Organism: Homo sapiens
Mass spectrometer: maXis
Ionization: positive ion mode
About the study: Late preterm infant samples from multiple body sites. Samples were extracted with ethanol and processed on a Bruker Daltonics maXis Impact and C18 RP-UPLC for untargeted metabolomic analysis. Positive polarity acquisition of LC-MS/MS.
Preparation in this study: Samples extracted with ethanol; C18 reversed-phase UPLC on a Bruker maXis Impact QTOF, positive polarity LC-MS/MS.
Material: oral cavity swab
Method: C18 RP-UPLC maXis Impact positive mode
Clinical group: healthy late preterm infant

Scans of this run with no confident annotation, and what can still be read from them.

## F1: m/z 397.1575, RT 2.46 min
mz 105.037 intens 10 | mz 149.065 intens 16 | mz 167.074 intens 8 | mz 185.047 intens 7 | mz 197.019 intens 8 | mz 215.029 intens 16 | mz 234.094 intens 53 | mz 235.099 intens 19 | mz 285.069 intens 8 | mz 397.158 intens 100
Candidate ion formulas, none certain: C22H25N2O3S+ (score 0.30, explains 93%). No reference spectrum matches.

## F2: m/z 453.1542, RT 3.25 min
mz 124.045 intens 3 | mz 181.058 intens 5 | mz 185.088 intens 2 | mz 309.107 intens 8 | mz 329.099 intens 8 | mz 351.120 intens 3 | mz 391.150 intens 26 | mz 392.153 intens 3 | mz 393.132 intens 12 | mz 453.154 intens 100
Mass differences fit C2H4O2 to 393.132. Formula: undetermined. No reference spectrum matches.

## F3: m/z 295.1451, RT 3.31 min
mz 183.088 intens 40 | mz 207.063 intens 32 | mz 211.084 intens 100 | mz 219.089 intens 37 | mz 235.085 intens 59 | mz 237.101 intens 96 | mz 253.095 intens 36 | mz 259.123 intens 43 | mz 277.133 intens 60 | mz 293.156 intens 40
Mass differences fit H2O to 277.133, 2 H2O to 259.123. Best ion formula, uncertain: C18H19N2O2+. Some main peaks are unassigned, so the spectrum may be mixed.

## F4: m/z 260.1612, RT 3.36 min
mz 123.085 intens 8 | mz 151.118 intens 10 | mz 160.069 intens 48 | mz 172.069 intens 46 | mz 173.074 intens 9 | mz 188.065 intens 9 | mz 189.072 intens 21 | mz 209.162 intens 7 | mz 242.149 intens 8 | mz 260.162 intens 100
Mass differences fit H2O to 242.149. Formula: undetermined. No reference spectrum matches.

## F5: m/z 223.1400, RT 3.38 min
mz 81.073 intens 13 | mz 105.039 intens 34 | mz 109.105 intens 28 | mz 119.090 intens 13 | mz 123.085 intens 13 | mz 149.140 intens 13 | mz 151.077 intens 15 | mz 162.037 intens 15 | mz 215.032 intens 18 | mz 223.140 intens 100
Mass differences fit C2H2O3 to 149.140. Fragments with one fitting formula: 149.140 C5H17N4O+. Formula: undetermined. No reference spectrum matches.

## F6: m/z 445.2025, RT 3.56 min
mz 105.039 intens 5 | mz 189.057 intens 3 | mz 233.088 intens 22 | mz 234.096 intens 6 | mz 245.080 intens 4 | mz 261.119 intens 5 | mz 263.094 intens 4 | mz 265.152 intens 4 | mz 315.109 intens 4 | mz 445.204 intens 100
Formula: undetermined. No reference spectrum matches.

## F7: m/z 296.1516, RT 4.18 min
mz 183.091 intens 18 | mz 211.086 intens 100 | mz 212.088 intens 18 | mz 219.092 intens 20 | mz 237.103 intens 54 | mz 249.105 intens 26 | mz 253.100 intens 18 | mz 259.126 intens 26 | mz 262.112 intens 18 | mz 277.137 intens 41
Candidate ion formulas, none certain: C12H26NO5S+ (score 0.11, explains 81%). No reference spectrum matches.

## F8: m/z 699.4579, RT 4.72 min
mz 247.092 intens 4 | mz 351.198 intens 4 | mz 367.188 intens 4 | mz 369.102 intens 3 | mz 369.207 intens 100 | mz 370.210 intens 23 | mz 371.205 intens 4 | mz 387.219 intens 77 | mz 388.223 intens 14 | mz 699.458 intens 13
Candidate ion formulas, none certain: C38H68O9P+ (score 0.14, explains 100%). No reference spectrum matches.

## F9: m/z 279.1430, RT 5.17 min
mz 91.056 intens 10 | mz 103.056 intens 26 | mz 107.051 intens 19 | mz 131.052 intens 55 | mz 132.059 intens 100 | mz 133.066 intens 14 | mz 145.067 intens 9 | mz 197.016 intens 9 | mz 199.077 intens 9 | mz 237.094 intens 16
Mass differences fit C3H6 to 237.094. Candidate ion formulas, none certain: C16H23O2S+ (score 0.41, explains 81%); C13H27O2S2+ (score 0.08, explains 72%). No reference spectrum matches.

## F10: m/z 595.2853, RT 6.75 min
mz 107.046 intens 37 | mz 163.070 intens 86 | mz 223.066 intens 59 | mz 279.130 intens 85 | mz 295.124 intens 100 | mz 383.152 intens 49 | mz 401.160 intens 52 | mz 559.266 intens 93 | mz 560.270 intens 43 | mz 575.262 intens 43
Mass differences fit 2 H2O to 559.266. Candidate ion formulas, none certain: C29H43N2O11+ (score 0.18, explains 95%). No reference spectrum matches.

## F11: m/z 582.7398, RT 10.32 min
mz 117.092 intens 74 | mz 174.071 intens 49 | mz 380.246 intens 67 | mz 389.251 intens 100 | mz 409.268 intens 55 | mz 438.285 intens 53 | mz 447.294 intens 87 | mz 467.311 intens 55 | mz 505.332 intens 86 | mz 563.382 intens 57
Formula: undetermined. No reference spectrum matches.

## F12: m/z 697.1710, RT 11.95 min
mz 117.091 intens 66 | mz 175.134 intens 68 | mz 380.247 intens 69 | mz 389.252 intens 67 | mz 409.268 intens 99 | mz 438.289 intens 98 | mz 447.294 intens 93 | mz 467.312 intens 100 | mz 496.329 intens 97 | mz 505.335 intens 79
Formula: undetermined. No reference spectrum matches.
